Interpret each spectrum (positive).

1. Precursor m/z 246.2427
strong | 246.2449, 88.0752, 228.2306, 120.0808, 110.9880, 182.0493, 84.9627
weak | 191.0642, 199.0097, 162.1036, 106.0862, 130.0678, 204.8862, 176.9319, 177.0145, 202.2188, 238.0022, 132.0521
Small ions: 106.0862 C4H12NO2+, 88.0752 C4H10NO+. Retention 217 s.

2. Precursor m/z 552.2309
strong | 203.1022 [C8H15N2O4+], 136.0742 [C6H8N4+•], 159.0762 [C6H11N2O3+], 204.1040, 137.0794, 120.0826, 189.0846, 301.1489, 127.0837, 384.1860
weak | 84.0444 [C4H6NO+], 110.0698, 187.0681, 255.3222, 321.1526, 96.0830, 231.0425, 350.1921 [C14H28N3O7+]
Best ion formula, uncertain: C24H34N5O10+. Retention 129 s.

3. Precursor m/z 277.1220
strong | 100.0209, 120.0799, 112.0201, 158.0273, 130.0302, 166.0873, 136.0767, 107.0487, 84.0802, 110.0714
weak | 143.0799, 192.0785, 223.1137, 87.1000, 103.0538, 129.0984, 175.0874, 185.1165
Small ions: 120.0799 C8H10N+, 103.0538 C8H7+, 84.0802 C5H10N+. Commonly read as 120.0799 (phenylalanine immonium), 84.0802 (lysine or pipecolate immonium), though other structures fit. Retention 124 s.

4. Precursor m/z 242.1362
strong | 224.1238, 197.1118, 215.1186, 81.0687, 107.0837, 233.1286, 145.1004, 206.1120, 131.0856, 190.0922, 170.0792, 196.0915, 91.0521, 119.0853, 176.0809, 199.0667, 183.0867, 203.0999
Unknown. Retention 295 s.

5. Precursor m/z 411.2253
strong | 169.1338 [C9H17N2O+], 84.0439 [C4H6NO+], 367.2328 [C18H31N4O4+], 167.0854 [C13H11+], 127.0859 [C6H11N2O+], 197.1299, 155.0802, 215.1392 [C10H19N2O3+], 213.0888 [C12H11N3O+•], 86.0961 [C5H12N+], 241.0820 [C10H13N2O5+], 130.0486, 338.1331 [C15H20N3O6+], 102.0540, 272.1570, 368.2522, 271.0923 [C11H15N2O6+], 310.2036
Best ion formula, uncertain: C19H31N4O6+. A better scan would help confirm this. Retention 176 s.

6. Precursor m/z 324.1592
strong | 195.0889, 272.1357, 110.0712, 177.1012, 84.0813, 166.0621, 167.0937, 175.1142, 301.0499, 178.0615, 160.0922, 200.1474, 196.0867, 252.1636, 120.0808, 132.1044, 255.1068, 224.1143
Best ion formula, uncertain: C20H22NO3+. A better scan would help confirm this. Much of the strong signal is not assigned to this ion. Retention 122 s.

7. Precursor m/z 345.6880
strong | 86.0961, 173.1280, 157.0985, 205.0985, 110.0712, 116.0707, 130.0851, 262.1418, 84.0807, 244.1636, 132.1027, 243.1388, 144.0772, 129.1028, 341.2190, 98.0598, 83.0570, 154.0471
Small ions: 132.1027 C6H14NO2+, 129.1028 C6H13N2O+, 116.0707 C5H10NO2+, 86.0961 C5H12N+, 84.0807 C5H10N+. Commonly read as 86.0961 (leucine or isoleucine immonium), 84.0807 (lysine or pipecolate immonium), though other structures fit. Retention 127 s.

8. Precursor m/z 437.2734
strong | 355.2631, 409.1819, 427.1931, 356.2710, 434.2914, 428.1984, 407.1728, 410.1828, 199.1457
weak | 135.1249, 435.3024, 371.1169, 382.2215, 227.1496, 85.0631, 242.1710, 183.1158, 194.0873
Best ion formula, uncertain: C25H41O4S+. A better scan would help confirm this. Much of the strong signal is not assigned to this ion. Retention 294 s.

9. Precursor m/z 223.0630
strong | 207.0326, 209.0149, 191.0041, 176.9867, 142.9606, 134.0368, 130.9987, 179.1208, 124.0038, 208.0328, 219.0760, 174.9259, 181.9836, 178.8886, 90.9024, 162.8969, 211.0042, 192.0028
Best ion formula, uncertain: C9H19S3+. A better scan would help confirm this. Much of the strong signal is not assigned to this ion. Retention 269 s.

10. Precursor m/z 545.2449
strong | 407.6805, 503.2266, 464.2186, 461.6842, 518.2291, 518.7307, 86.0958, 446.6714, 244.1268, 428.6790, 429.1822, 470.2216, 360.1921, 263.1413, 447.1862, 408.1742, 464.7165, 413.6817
Small ions: 86.0958 C5H12N+. Commonly read as 86.0958 (leucine or isoleucine immonium), though other structures fit. Retention 180 s.

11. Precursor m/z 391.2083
strong | 230.1378 [C11H20NO4+], 307.1644 [C16H23N2O4+], 309.1796 [C16H25N2O4+], 212.1284 [C11H18NO3+], 355.1855 [C17H27N2O6+], 189.0866 [C7H13N2O4+], 164.1072 [C10H14NO+], 216.1239 [C10H18NO4+], 150.0906 [C9H12NO+], 116.0698 [C5H10NO2+], 231.1409
weak | 110.0709, 86.0960 [C5H12N+], 120.0807 [C8H10N+], 86.0585, 339.1883, 356.1897, 84.0806 [C5H10N+]
Likely formula C17H30N2O8 ([M+H]+, ion C17H31N2O8+). Likely class: Carboxylic acids and derivatives. A better scan would help confirm this. Retention 132 s.
Chance of each structure for C17H30N2O8 [M+H]+: 14% CC(C)CC(NCC(=O)C(O)C(O)C(O)CO)C(=O)N1CCCC1C(=O)O (in silico) | 86% other

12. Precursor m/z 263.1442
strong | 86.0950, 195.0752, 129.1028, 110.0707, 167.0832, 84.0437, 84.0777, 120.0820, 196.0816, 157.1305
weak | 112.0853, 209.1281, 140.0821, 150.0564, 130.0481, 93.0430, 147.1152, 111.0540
Composition C11H23N2O3S+; not identified further. A better scan would help confirm this. Retention 129 s.

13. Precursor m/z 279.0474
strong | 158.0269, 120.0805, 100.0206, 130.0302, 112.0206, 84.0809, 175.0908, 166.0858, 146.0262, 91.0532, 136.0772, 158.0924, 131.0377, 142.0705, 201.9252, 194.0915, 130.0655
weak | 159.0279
Tentative formulas, best first: C9H15N2O4S2+ 0.08. Retention 128 s.

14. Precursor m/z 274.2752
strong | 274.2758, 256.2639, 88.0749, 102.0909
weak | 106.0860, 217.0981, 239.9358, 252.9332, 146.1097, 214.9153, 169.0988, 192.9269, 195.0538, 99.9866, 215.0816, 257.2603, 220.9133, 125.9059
Best ion formula, uncertain: C16H36NO2+. Retention 260 s.

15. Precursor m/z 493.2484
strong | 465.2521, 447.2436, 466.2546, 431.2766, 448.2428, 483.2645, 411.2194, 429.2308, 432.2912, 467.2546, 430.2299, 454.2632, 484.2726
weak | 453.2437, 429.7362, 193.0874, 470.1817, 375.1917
Losses from the precursor: CO to 465.2521, CH2O2 to 447.2436, CH2O2 + H2O to 429.2308. Retention 296 s.

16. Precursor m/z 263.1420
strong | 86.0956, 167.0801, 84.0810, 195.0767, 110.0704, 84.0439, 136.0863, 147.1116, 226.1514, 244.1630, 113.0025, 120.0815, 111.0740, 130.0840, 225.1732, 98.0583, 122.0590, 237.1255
Composition C11H23N2O3S+; not identified further. A better scan would help confirm this. Retention 127 s.

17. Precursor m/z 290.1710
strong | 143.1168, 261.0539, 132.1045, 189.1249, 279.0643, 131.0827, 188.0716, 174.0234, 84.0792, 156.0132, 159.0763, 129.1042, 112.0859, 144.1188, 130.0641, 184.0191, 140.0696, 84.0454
Composition C12H24N3O5+; not identified further. A better scan would help confirm this. Retention 120 s.

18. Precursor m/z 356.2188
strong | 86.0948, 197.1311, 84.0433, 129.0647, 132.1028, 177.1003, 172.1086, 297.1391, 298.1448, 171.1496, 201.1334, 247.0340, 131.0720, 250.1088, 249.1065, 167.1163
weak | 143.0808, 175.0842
Best ion formula, uncertain: C17H30N3O5+. Retention 176 s.

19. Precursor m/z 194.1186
strong | 135.0433 [C8H7O2+], 107.0478, 136.0503, 194.1186 [C11H16NO2+ (precursor)]
weak | 100.0788, 136.1107, 98.0608 [C5H8NO+], 108.9119, 128.0259, 95.0903, 116.9622, 136.9279, 90.9035, 188.9526
Composition C11H16NO2+; not identified further. A better scan would help confirm this. Retention 263 s.

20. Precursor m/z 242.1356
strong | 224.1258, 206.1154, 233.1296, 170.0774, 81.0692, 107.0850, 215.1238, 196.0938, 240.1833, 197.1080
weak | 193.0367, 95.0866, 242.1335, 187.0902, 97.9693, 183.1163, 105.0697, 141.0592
Losses from the precursor: H2O to 224.1258, HCN to 215.1238, 2 H2O to 206.1154, C2H6O to 196.0938. Retention 294 s.

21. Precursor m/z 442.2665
strong | 230.1135 [C9H16N3O4+], 213.0882 [C9H13N2O4+], 86.0957 [C5H12N+], 231.1118 [C13H15N2O2+], 185.1642 [C10H21N2O+], 133.0603 [C4H9N2O3+]
weak | 136.0768, 110.0745, 155.0844, 120.0794, 188.0681, 166.0848, 146.0581, 96.0456, 246.0788, 129.1026 [C6H13N2O+], 84.0804 [C5H10N+], 226.1137 [C5H16N5O5+]
Best ion formula, uncertain: C20H36N5O6+. Retention 119 s.

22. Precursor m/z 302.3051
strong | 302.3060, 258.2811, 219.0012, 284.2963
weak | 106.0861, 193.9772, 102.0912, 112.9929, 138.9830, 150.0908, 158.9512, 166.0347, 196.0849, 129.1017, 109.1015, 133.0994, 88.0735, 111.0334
Best ion formula, uncertain: C18H40NO2+. Retention 304 s.

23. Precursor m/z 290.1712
strong | 132.1014 [C6H14NO2+], 86.0955 [C5H12N+], 189.1249 [C11H15N3+•], 143.1178 [C7H15N2O+], 159.0768 [C6H11N2O3+], 113.0684, 174.0261 [C5H6N2O5+•], 83.0592, 131.0815 [C5H11N2O2+], 219.1631, 86.0575, 84.0806 [C5H10N+], 190.1263, 167.0849, 95.0584, 137.0700 [C7H9N2O+], 280.0724, 137.1072 [C8H13N2+]
Likely formula C12H23N3O5 ([M+H]+, ion C12H24N3O5+). Retention 123 s.
Chance of each structure for C12H23N3O5 [M+H]+: 13% Gly-Thr-Leu, CC(C)CC(NC(=O)C(NC(=O)CN)C(C)O)C(=O)O | 10% Thr-Gly-Leu, CC(C)CC(NC(=O)CNC(=O)C(N)C(C)O)C(=O)O | 7% Thr-Gly-Ile, CCC(C)C(NC(=O)CNC(=O)C(N)C(C)O)C(=O)O | 3% CC(C)CC(NC(=O)C(CCO)NC(=O)CN)C(=O)O (in silico) | 67% other

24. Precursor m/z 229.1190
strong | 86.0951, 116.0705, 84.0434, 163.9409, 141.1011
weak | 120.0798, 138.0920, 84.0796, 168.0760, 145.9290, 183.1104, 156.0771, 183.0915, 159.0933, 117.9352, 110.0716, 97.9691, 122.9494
Composition C10H17N2O4+; not identified further. A better scan would help confirm this. Retention 124 s.

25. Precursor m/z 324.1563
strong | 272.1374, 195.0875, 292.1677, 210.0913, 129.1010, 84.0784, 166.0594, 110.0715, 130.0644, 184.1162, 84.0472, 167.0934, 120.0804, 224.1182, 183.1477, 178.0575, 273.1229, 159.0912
Best ion formula, uncertain: C18H23NNaO3+. A better scan would help confirm this. Retention 126 s.

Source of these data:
Sample origin: Cutibacterium acnes
Mass spectrometer: maXis
This injection: method: polar C18 reverse phase, positive ESI, maXis Q-ToF; time: 72 h anaerobic incubation; material: bacterial culture; extract: methanol; medium: reinforced clostridial medium with bile salts; strain: Propionibacterium acnes HL110PA4
Project: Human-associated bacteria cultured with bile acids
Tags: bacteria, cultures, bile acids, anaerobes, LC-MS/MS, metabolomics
